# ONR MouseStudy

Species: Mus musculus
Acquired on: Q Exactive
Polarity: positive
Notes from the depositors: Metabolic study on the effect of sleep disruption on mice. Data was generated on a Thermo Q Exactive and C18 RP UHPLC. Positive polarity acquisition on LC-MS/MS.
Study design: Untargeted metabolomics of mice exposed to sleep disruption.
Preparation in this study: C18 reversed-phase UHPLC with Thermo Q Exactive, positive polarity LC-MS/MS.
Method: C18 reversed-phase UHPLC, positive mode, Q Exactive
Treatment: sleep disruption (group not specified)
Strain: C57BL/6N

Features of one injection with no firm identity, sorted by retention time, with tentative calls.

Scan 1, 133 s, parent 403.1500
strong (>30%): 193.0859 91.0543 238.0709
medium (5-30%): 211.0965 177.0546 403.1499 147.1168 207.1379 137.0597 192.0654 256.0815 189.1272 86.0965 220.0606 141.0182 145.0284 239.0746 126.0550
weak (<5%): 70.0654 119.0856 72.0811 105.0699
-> Fragments with one fitting formula: 147.1168 C11H15+, 91.0543 C7H7+, 86.0965 C5H12N+. Tentative formulas, best first: C20H23N2O7+ (97% of fragment height).

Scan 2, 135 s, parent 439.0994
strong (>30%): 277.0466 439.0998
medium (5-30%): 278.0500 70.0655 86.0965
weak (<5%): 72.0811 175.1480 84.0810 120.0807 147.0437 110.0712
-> C21H20NaO9+; most likely C21H20O9 as [M+Na]+. No structure assigned. Confidence 0.85.
Structure candidates for C21H20O9 [M+Na]+, most likely first: Cc1cc(O)c2c(c1)C(=O)c1cccc(OC3OC(CO)C(O)C(O)C3O)c1C2=O, p=0.17; Chrysophanein, Cc1cc(OC2OC(CO)C(O)C(O)C2O)c2c(c1)C(=O)c1cccc(O)c1C2=O, p=0.09; Toringin, O=c1cc(-c2ccccc2)oc2cc(O)cc(OC3OC(CO)C(O)C(O)C3O)c12, p=0.04; not listed, p=0.70
Annotated peaks: 277.0466: C15H10NaO4+ (loss of C6H10O5); 439.0998: C21H20NaO9+ precursor

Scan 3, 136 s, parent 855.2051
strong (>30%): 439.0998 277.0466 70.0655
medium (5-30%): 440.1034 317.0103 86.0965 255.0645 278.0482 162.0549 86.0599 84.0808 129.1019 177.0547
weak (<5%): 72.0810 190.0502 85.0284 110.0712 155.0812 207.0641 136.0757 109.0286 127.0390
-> Fragments with one fitting formula: 86.0965 C5H12N+, 86.0599 C4H8NO+, 84.0808 C5H10N+, 70.0655 C4H8N+.

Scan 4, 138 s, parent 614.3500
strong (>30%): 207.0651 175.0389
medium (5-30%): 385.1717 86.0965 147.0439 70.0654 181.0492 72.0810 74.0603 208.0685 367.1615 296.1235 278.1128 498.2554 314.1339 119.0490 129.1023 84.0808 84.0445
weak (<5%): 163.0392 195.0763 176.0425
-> Fragments with one fitting formula: 86.0965 C5H12N+, 84.0808 C5H10N+, 84.0445 C4H6NO+, 74.0603 C3H8NO+, 72.0810 C4H10N+, 70.0654 C4H8N+.

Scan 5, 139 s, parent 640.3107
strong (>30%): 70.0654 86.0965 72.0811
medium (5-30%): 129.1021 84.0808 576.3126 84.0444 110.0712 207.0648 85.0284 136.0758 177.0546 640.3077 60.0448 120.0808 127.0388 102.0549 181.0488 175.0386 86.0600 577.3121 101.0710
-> Fragments with one fitting formula: 120.0808 C8H10N+, 102.0549 C4H8NO2+, 101.0710 C4H9N2O+, 86.0965 C5H12N+, 86.0600 C4H8NO+, 85.0284 C4H5O2+, 84.0808 C5H10N+, 84.0444 C4H6NO+, 72.0811 C4H10N+, 70.0654 C4H8N+, 60.0448 C2H6NO+.

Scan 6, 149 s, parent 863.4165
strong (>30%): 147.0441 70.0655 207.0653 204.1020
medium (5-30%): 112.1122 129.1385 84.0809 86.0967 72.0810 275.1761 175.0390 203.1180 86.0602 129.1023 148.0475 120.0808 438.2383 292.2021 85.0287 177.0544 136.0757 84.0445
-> Fragments with one fitting formula: 129.1385 C7H17N2+, 120.0808 C8H10N+, 112.1122 C7H14N+, 86.0967 C5H12N+, 86.0602 C4H8NO+, 85.0287 C4H5O2+, 84.0809 C5H10N+, 84.0445 C4H6NO+, 72.0810 C4H10N+, 70.0655 C4H8N+.

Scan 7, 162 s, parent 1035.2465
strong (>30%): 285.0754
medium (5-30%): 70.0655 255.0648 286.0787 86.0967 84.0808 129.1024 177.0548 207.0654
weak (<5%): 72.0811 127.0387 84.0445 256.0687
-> Fragments with one fitting formula: 86.0967 C5H12N+, 84.0808 C5H10N+, 70.0655 C4H8N+.

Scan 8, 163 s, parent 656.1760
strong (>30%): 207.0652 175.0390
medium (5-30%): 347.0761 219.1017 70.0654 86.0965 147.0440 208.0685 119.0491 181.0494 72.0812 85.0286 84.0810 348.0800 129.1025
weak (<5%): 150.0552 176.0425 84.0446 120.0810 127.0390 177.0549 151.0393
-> Ion formula probably C28H34NO17+. Confidence 0.80.
Annotated peaks: 85.0286: C4H5O2+; 119.0491: C8H7O+; 147.0440: C9H7O2+; 150.0552: C8H8NO2+; 175.0390: C10H7O3+; 181.0494: C9H9O4+; 207.0652: C11H11O4+; 219.1017: C13H15O3+; 347.0761: C17H15O8+

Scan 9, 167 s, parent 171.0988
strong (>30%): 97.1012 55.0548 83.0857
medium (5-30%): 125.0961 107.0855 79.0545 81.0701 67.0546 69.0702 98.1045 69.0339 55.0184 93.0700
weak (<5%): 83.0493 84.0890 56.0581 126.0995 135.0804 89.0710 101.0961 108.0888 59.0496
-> No confident match or formula.

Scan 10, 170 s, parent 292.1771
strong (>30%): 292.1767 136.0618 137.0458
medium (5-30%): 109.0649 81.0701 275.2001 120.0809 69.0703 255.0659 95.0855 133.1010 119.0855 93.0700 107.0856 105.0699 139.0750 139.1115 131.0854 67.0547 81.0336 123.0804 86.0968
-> Fragments with one fitting formula: 133.1010 C10H13+, 131.0854 C10H11+, 120.0809 C8H10N+, 119.0855 C9H11+, 107.0856 C8H11+, 105.0699 C8H9+, 95.0855 C7H11+, 93.0700 C7H9+, 86.0968 C5H12N+, 81.0701 C6H9+, 69.0703 C5H9+, 67.0547 C5H7+.

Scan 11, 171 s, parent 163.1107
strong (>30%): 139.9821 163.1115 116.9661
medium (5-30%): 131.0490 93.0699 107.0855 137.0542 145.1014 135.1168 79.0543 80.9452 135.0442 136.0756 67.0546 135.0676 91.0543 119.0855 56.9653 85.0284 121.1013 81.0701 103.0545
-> Ion formula probably C11H15O+. A better scan would help confirm this.

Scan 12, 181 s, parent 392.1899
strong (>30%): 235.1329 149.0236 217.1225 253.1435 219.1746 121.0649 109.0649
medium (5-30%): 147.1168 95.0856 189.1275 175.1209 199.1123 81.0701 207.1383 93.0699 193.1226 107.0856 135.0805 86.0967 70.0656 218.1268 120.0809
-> Ion formula probably C17H30NO9+. Confidence 0.68.
Annotated peaks: 81.0701: C6H9+; 93.0699: C7H9+; 95.0856: C7H11+; 107.0856: C8H11+; 109.0649: C7H9O+; 121.0649: C8H9O+; 135.0805: C9H11O+; 147.1168: C11H15+; 149.0236: C8H5O3+; 189.1275: C13H17O+; 193.1226: C12H17O2+ (loss of C5H13NO7); 199.1123: C14H15O+ (loss of C3H15NO8); 207.1383: C13H19O2+ (loss of C4H11NO7); 217.1225: C14H17O2+ (loss of C3H13NO7); 219.1746: C15H23O+ (loss of C2H7NO8); 235.1329: C14H19O3+ (loss of C3H11NO6); 253.1435: C14H21O4+ (loss of C3H9NO5)

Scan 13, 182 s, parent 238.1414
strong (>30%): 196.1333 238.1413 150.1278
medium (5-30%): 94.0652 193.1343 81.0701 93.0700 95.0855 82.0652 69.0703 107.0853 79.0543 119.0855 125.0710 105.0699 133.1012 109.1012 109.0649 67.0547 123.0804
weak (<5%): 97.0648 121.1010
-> Fragments with one fitting formula: 109.1012 C8H13+, 95.0855 C7H11+, 82.0652 C5H8N+, 81.0701 C6H9+, 69.0703 C5H9+, 67.0547 C5H7+. Tentative formulas, best first: C11H21NNaO3+ (91% of fragment height).

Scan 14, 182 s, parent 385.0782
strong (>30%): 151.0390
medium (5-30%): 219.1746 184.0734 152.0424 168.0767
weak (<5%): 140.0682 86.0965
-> Tentative formulas, best first: C17H13N4O7+ (88% of fragment height).

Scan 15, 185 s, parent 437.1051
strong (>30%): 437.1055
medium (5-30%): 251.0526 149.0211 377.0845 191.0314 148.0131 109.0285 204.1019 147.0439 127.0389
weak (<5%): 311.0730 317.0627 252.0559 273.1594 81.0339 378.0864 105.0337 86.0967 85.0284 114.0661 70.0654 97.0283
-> Precursor loses C2H4O2 to 377.0845. Fragments with one fitting formula: 86.0967 C5H12N+, 85.0284 C4H5O2+, 81.0339 C5H5O+, 70.0654 C4H8N+.

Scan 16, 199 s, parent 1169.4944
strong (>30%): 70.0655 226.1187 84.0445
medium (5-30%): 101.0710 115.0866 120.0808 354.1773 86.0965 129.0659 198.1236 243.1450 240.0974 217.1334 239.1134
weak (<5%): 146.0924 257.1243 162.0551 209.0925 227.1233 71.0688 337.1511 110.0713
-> Fragments with one fitting formula: 129.0659 C5H9N2O2+, 120.0808 C8H10N+, 115.0866 C5H11N2O+, 101.0710 C4H9N2O+, 86.0965 C5H12N+, 84.0445 C4H6NO+, 70.0655 C4H8N+.

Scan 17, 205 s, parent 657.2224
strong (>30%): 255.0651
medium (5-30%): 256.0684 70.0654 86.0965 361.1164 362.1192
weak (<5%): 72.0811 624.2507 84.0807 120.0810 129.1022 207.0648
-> Fragments with one fitting formula: 86.0965 C5H12N+, 70.0654 C4H8N+.

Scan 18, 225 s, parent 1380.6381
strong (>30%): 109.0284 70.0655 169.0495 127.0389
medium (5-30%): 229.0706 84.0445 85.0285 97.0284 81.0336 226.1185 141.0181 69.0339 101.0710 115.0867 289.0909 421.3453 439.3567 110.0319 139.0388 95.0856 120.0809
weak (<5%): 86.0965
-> Fragments with one fitting formula: 120.0809 C8H10N+, 115.0867 C5H11N2O+, 101.0710 C4H9N2O+, 95.0856 C7H11+, 85.0285 C4H5O2+, 84.0445 C4H6NO+, 70.0655 C4H8N+, 69.0339 C4H5O+.

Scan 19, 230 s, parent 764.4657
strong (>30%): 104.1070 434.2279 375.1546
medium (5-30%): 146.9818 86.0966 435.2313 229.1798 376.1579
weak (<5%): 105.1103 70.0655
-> Fragments with one fitting formula: 104.1070 C5H14NO+, 86.0966 C5H12N+.

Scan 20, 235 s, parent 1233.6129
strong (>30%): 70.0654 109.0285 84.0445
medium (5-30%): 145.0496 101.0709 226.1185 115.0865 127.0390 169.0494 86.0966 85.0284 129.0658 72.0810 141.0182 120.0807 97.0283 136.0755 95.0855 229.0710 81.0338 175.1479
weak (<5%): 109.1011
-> Fragments with one fitting formula: 129.0658 C5H9N2O2+, 120.0807 C8H10N+, 115.0865 C5H11N2O+, 101.0709 C4H9N2O+, 95.0855 C7H11+, 86.0966 C5H12N+, 85.0284 C4H5O2+, 84.0445 C4H6NO+, 81.0338 C5H5O+, 72.0810 C4H10N+, 70.0654 C4H8N+.

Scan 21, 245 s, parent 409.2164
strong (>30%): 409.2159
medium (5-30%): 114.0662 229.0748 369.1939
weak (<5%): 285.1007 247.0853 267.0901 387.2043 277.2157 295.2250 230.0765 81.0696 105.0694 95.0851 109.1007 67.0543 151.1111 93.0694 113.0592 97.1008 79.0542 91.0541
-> Fragments with one fitting formula: 109.1007 C8H13+, 105.0694 C8H9+, 97.1008 C7H13+, 95.0851 C7H11+, 93.0694 C7H9+, 91.0541 C7H7+, 81.0696 C6H9+, 79.0542 C6H7+, 67.0543 C5H7+.

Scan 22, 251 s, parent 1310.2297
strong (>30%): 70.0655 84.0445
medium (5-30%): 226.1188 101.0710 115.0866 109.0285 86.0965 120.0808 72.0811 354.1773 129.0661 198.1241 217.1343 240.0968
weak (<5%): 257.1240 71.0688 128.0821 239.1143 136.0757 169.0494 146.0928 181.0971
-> Fragments with one fitting formula: 120.0808 C8H10N+, 115.0866 C5H11N2O+, 101.0710 C4H9N2O+, 86.0965 C5H12N+, 84.0445 C4H6NO+, 72.0811 C4H10N+, 70.0655 C4H8N+.
